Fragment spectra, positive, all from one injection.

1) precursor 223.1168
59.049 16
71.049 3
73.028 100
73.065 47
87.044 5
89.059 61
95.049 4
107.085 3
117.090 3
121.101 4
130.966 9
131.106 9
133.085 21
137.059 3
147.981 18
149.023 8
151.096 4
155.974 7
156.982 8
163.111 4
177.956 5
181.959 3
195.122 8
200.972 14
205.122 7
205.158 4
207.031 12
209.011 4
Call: [M+H]+ of C9H18O6; best candidate, uncertain: 2-[2-[2-(2-hydroxyethoxy)ethoxy]ethoxy]ethyl formate, O=COCCOCCOCCOCCO. Confidence 0.50. RT 14.4 min.
Annotated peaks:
- 59.049 = C3H7O+
- 73.028 = C3H5O2+
- 73.065 = C4H9O+
- 87.044 = C4H7O2+
- 89.059 = C4H9O2+
- 131.106 = C7H15O2+
- 195.122 = C8H19O5+
Ranked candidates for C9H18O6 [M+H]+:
- 2-[2-[2-(2-hydroxyethoxy)ethoxy]ethoxy]ethyl formate, O=COCCOCCOCCOCCO 50%
- other 50%

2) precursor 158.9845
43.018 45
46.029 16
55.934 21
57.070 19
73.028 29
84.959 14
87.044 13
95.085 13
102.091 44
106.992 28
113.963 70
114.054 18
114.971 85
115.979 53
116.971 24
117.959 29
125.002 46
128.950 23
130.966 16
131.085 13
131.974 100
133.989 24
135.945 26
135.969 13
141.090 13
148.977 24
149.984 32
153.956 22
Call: Likely iron adduct ion: FeC3H7N2O2+. Confidence 0.97. RT 14.3 min.

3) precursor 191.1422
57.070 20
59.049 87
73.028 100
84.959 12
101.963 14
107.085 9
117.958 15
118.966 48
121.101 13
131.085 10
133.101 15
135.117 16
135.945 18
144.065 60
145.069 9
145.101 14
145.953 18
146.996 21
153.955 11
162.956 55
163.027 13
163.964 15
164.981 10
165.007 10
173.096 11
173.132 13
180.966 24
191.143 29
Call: Best ion formula, uncertain: C13H19O+. Possibly formed in the source. Much of the strong signal is not assigned to this ion. RT 14.3 min.

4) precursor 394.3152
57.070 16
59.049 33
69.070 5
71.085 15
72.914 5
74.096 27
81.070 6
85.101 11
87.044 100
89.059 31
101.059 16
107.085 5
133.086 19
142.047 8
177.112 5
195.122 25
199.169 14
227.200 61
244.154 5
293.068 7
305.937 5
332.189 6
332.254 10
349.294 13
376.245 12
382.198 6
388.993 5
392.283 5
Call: Best ion formula, uncertain: C20H44NO6+. Confidence 0.84. RT 14.3 min.
Annotated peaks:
- 57.070 = C4H9+
- 59.049 = C3H7O+
- 69.070 = C5H9+
- 71.085 = C5H11+
- 81.070 = C6H9+
- 85.101 = C6H13+
- 87.044 = C4H7O2+
- 89.059 = C4H9O2+
- 101.059 = C5H9O2+
- 107.085 = C8H11+
- 177.112 = C8H17O4+
- 195.122 = C8H19O5+
- 199.169 = C12H23O2+
- 349.294 = C19H41O5+

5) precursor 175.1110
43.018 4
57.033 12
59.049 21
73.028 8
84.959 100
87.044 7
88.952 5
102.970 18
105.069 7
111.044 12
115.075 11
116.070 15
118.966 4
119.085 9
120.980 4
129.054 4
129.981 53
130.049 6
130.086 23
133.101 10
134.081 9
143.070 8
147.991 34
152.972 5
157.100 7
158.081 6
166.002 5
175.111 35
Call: Best ion formula, uncertain: C12H15O+. The call may need more than this one scan. Much of the strong signal is not assigned to this ion. RT 14.4 min.

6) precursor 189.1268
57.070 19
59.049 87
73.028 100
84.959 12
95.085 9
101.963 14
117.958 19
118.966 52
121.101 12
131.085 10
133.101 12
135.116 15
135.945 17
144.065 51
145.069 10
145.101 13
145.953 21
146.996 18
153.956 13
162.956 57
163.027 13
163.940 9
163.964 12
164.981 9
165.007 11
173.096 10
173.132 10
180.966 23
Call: Best ion formula, uncertain: C13H17O+. This ion alone may not settle the call. Much of the strong signal is not assigned to this ion. RT 14.3 min.

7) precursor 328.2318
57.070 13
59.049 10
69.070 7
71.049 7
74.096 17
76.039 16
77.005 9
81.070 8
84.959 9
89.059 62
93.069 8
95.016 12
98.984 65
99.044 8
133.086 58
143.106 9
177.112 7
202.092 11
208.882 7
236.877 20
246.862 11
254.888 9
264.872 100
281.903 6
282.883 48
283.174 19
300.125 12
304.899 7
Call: Best ion formula, uncertain: C14H34NO7+. Much of the strong signal is not assigned to this ion. RT 14.2 min.

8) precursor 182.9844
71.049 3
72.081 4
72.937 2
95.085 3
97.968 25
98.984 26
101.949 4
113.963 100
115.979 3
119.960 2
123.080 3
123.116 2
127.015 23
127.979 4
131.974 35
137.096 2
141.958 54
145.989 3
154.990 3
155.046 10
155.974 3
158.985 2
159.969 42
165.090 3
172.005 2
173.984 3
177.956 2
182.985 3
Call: Likely iron adduct ion: FeC5H7N2O2+. Confidence 0.93. RT 14.2 min.

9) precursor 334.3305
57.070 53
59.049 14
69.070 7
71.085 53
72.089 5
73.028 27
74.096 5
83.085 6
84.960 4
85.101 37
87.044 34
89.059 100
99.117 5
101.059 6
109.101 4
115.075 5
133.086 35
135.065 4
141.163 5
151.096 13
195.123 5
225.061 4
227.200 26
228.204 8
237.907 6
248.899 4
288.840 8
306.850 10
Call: C19H44NO3+; most likely C19H40O3 as [M+NH4]+. No structure assigned. Confidence 0.79. RT 14.3 min.
Annotated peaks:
- 57.070 = C4H9+
- 59.049 = C3H7O+
- 69.070 = C5H9+
- 71.085 = C5H11+
- 73.028 = C3H5O2+
- 83.085 = C6H11+
- 85.101 = C6H13+
- 87.044 = C4H7O2+
- 99.117 = C7H15+
- 101.059 = C5H9O2+
- 115.075 = C6H11O2+
- 141.163 = C10H21+
Ranked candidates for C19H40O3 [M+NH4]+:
- 2-(2-pentadecoxyethoxy)ethanol, CCCCCCCCCCCCCCCOCCOCCO 46%
- other 54%

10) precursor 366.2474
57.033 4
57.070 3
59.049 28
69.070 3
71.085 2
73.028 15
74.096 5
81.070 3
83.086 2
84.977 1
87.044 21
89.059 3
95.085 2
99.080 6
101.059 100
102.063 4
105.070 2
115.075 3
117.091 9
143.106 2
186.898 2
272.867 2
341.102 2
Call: C17H36NO7+; most likely C17H32O7 as [M+NH4]+. No structure assigned. Confidence 0.79. RT 14.4 min.
Annotated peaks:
- 59.049 = C3H7O+
- 73.028 = C3H5O2+
- 87.044 = C4H7O2+
- 99.080 = C6H11O+
- 101.059 = C5H9O2+
- 117.091 = C6H13O2+

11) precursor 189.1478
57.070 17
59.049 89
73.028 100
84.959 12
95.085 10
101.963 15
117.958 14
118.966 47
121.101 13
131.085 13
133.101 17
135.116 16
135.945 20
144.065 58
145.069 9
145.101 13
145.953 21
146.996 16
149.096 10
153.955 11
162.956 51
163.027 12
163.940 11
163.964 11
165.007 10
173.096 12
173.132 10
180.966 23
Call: C10H21O3+; most likely C10H20O3 as [M+H]+. No structure assigned. Much of the strong signal is not assigned to this ion. RT 14.3 min.

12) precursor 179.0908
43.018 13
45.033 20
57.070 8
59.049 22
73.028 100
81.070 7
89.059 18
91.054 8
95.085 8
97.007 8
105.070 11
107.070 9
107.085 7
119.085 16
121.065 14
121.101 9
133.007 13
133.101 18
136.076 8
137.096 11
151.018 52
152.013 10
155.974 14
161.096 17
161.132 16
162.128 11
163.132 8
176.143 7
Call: C7H15O5+; most likely C7H14O5 as [M+H]+. No structure assigned. RT 14.3 min.

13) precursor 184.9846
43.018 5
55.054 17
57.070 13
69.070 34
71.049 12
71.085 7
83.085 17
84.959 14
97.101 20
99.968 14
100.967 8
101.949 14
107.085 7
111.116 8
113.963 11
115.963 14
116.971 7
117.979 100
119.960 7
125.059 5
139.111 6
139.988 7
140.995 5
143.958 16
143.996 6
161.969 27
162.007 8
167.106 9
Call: Low-mass fragments fit 43.018 C2H3O+. No formula scored well. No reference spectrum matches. RT 14.3 min.

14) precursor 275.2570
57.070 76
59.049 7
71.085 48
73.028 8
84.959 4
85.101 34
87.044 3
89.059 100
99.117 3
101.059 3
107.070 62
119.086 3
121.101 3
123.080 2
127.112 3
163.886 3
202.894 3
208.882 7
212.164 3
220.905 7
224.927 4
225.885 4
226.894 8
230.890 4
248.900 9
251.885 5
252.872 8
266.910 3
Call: Likely 2-(2-dodecoxyethoxy)ethanol, CCCCCCCCCCCCOCCOCCO or a close isomer (C16H34O3, [M+H]+). Confidence 0.76. RT 14.4 min.
Annotated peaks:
- 57.070 = C4H9+
- 59.049 = C3H7O+
- 71.085 = C5H11+
- 73.028 = C3H5O2+
- 85.101 = C6H13+
- 107.070 = C4H11O3+
Ranked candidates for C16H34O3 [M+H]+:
- 2-(2-dodecoxyethoxy)ethanol, CCCCCCCCCCCCOCCOCCO 76%
- other 24%

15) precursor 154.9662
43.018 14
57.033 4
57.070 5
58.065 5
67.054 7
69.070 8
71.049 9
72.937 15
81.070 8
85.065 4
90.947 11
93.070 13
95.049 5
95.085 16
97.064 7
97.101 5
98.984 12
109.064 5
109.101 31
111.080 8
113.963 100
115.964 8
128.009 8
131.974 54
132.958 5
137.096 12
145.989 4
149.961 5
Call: Likely iron adduct ion: FeC4H5NO2+. Confidence 0.97. RT 14.3 min.

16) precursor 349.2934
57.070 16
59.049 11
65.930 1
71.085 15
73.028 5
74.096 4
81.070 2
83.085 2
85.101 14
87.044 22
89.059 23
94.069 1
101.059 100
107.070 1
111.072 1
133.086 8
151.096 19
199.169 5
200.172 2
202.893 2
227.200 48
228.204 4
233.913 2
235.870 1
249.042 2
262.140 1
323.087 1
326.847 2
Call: Tentatively 2-[2-[2-(2-undecoxyethoxy)ethoxy]ethoxy]ethanol, CCCCCCCCCCCOCCOCCOCCOCCO or a related isomer (C19H40O5, [M+H]+). Class: Organooxygen compounds. Confidence 0.51. RT 14.3 min.
Annotated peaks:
- 57.070 = C4H9+
- 59.049 = C3H7O+
- 71.085 = C5H11+
- 73.028 = C3H5O2+
- 85.101 = C6H13+
- 87.044 = C4H7O2+
- 101.059 = C5H9O2+
- 151.096 = C6H15O4+
Ranked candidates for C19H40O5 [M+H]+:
- 2-[2-[2-(2-undecoxyethoxy)ethoxy]ethoxy]ethanol, CCCCCCCCCCCOCCOCCOCCOCCO 40%
- 2-[2-[2-[2-(3-methyldecoxy)ethoxy]ethoxy]ethoxy]ethanol, CCCCCCCC(C)CCOCCOCCOCCOCCO 4%
- 2-[2-[2-[2-(2-methyldecoxy)ethoxy]ethoxy]ethoxy]ethanol, CCCCCCCCC(C)COCCOCCOCCOCCO 4%
- other 52%

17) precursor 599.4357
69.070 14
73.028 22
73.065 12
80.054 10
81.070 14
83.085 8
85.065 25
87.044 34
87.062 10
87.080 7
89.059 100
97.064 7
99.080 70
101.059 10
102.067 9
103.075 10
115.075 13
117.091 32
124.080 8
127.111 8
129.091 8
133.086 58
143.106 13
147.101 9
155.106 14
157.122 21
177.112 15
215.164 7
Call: Best ion formula, uncertain: C30H63O11+. Confidence 0.70. RT 14.3 min.
Annotated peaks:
- 69.070 = C5H9+
- 73.028 = C3H5O2+
- 73.065 = C4H9O+
- 81.070 = C6H9+
- 83.085 = C6H11+
- 85.065 = C5H9O+
- 87.044 = C4H7O2+
- 87.080 = C5H11O+
- 89.059 = C4H9O2+
- 97.064 = C6H9O+
- 99.080 = C6H11O+
- 101.059 = C5H9O2+
- 103.075 = C5H11O2+
- 115.075 = C6H11O2+
- 117.091 = C6H13O2+
- 127.111 = C8H15O+
- 129.091 = C7H13O2+
- 143.106 = C8H15O2+
- 147.101 = C7H15O3+
- 155.106 = C9H15O2+
- 157.122 = C9H17O2+
- 177.112 = C8H17O4+
- 215.164 = C12H23O3+

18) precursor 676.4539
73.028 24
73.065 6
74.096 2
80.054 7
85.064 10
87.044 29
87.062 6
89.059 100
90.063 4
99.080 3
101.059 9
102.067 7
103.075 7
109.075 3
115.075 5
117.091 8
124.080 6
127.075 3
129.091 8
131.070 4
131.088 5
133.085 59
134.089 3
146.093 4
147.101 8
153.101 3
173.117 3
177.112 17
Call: Low-mass fragments fit 147.101 C7H15O3+, 129.091 C7H13O2+, 117.091 C6H13O2+, 115.075 C6H11O2+, 103.075 C5H11O2+, 101.059 C5H9O2+, 89.059 C4H9O2+, 87.044 C4H7O2+, 85.064 C5H9O+, 73.065 C4H9O+, 73.028 C3H5O2+. Often a marker: 89.059 (polyethylene glycol unit); isomers are possible. No formula scored well. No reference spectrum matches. RT 14.4 min.

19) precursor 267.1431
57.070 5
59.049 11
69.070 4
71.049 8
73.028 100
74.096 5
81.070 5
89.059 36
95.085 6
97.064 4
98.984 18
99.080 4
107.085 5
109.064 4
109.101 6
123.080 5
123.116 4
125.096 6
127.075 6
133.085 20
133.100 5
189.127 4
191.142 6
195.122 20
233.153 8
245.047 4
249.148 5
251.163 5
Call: C11H23O7+; most likely C11H22O7 as [M+H]+. No structure assigned. Confidence 0.81. RT 14.3 min.
Annotated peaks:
- 57.070 = C4H9+
- 59.049 = C3H7O+
- 69.070 = C5H9+
- 71.049 = C4H7O+
- 73.028 = C3H5O2+
- 81.070 = C6H9+
- 89.059 = C4H9O2+
- 95.085 = C7H11+
- 107.085 = C8H11+
- 109.064 = C7H9O+
- 109.101 = C8H13+
- 123.080 = C8H11O+
- 123.116 = C9H15+
- 125.096 = C8H13O+
- 127.075 = C7H11O2+
- 195.122 = C8H19O5+

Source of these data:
Organism or sample type: Archangium primigenium
Instrument: Orbitrap Fusion
Method: Orbitrap Fusion
Data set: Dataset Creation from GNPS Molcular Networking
Keywords: Archangium
Repository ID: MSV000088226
